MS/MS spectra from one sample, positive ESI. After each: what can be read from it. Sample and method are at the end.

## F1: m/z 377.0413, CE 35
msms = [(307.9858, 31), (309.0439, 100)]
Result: Reads as inorganic or metal-containing ion. A better scan would help confirm this. RT 534 s.

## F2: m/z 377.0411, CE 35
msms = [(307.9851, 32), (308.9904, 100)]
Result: Reads as inorganic or metal-containing ion. A better scan would help confirm this. RT 536 s.

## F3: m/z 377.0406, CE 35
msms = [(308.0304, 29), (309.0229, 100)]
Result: Reads as inorganic or metal-containing ion. A better scan would help confirm this. RT 539 s.

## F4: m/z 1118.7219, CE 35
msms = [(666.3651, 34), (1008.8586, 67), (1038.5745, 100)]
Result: Best ion formula, uncertain: C60H96N9O11+. Another ion of the same compound would help confirm this. Much of the strong signal is not assigned to this ion. RT 540 s.

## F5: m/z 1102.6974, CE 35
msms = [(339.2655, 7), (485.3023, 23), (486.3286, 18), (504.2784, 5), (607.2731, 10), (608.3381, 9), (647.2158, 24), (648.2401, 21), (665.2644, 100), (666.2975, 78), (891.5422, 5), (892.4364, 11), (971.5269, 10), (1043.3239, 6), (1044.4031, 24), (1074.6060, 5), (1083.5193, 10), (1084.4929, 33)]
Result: [M+H]+ of C60H92N8O11; a weak lead is Aureobasidin A, CCC(C)C1NC(=O)C2CCCN2C(=O)C(Cc2ccccc2)N(C)C(=O)C(Cc2ccccc2)NC(=O)C(C(C)C)N(C)C(=O)C(C(C)CC)OC(=O)C(C(C)(C)O)N(C)C(=O)C(CC(C)C)NC(=O)C(C(C)C)N(C)C1=O or something close to it. The selected precursor is its M+1 isotope peak. RT 540 s.

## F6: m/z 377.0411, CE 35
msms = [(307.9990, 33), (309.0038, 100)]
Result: Reads as inorganic or metal-containing ion. A better scan would help confirm this. RT 541 s.

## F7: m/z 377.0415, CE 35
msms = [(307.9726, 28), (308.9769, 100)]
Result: Reads as inorganic or metal-containing ion. A better scan would help confirm this. RT 545 s.

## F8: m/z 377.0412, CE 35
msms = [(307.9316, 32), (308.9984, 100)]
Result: Reads as inorganic or metal-containing ion. A better scan would help confirm this. RT 547 s.

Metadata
Study organism: Brassica oleracea var. capitata
Mass spectrometer: LTQ-FT (Thermo Fisher Scientific)
Run details: cultivar: K7-705; tissue: leaf; organism: Brassica oleracea var. capitata
Dataset: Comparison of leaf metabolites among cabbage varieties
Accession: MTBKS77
